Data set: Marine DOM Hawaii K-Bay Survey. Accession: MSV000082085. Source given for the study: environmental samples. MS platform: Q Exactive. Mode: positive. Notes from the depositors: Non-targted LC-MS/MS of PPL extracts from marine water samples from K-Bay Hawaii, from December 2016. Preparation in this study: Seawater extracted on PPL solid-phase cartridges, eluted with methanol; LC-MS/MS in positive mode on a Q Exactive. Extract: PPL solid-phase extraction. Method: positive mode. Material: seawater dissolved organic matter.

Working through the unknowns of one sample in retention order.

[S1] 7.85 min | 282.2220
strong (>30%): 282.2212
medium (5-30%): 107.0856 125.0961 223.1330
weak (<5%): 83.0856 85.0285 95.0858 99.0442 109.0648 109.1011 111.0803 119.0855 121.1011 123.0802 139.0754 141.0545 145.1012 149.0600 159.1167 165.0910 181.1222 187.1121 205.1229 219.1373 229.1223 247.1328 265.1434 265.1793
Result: Fragments with one fitting formula: 145.1012 C11H13+, 121.1011 C9H13+, 119.0855 C9H11+, 107.0856 C8H11+, 83.0856 C6H11+.

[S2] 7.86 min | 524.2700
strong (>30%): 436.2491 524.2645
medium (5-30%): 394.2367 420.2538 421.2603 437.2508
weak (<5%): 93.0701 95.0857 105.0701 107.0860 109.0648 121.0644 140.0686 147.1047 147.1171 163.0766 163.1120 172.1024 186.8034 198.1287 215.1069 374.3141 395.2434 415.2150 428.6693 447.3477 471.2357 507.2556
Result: Fragments with one fitting formula: 107.0860 C8H11+, 105.0701 C8H9+, 95.0857 C7H11+, 93.0701 C7H9+.

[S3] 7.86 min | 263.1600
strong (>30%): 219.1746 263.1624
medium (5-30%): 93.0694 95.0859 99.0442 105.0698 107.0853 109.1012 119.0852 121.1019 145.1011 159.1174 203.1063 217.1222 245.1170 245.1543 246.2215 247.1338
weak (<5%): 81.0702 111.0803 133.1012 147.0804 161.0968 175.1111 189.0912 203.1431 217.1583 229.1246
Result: Fragments with one fitting formula: 159.1174 C12H15+, 121.1019 C9H13+, 109.1012 C8H13+, 107.0853 C8H11+, 95.0859 C7H11+.

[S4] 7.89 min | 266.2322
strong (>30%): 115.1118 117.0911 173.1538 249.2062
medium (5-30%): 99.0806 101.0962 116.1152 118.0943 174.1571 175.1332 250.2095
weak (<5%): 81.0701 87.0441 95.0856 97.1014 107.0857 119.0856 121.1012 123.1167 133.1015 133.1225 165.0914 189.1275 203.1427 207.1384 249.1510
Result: Neutral losses: NH3 to 249.2062. Assigned ions: 173.1538 C10H21O2+, 117.0911 C6H13O2+, 115.1118 C7H15O+. [M+NH4]+ of C13H28O4; best candidate, uncertain: Tri(propylene glycol) butyl ether, CCCCOCC(C)OCC(C)OCC(C)O. Class: Organooxygen compounds. (p = 0.67).
Structure candidates for C13H28O4 [M+NH4]+, most likely first: Tri(propylene glycol) butyl ether, CCCCOCC(C)OCC(C)OCC(C)O 67%; 3-[3-(3-butoxypropoxy)propoxy]propan-1-ol, CCCCOCCCOCCCOCCCO 8%; none of these 25%

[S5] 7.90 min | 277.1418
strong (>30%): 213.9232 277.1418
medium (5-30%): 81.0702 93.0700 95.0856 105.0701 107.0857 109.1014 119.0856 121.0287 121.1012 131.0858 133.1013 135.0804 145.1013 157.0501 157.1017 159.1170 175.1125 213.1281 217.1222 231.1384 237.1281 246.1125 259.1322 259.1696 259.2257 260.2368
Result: Neutral losses: H2O to 259.1322, C2H4O2 to 217.1222. Tentative composition C14H22NaO4+. This ion alone may not settle the call. (p = 0.74)

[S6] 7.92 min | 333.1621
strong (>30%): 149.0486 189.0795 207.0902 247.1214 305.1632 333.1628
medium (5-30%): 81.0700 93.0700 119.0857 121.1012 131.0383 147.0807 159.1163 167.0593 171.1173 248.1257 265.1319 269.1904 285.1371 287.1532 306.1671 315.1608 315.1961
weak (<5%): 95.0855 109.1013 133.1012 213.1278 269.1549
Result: Likely metal adduct ion. (p = 0.54)

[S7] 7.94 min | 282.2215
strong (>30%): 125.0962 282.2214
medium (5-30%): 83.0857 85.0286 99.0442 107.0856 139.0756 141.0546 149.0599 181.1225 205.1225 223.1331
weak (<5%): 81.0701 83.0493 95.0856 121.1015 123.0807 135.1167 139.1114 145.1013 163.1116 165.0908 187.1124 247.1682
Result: Fragments with one fitting formula: 145.1013 C11H13+, 121.1015 C9H13+, 107.0856 C8H11+, 83.0857 C6H11+, 81.0701 C6H9+.

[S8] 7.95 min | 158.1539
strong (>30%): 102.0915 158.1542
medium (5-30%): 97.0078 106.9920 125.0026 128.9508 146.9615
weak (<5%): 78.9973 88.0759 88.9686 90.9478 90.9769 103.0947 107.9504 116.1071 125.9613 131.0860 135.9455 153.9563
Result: Neutral losses: C4H8 to 102.0915. Ion C9H20NO+, likely [M+H]+ of C9H19NO; structure open.
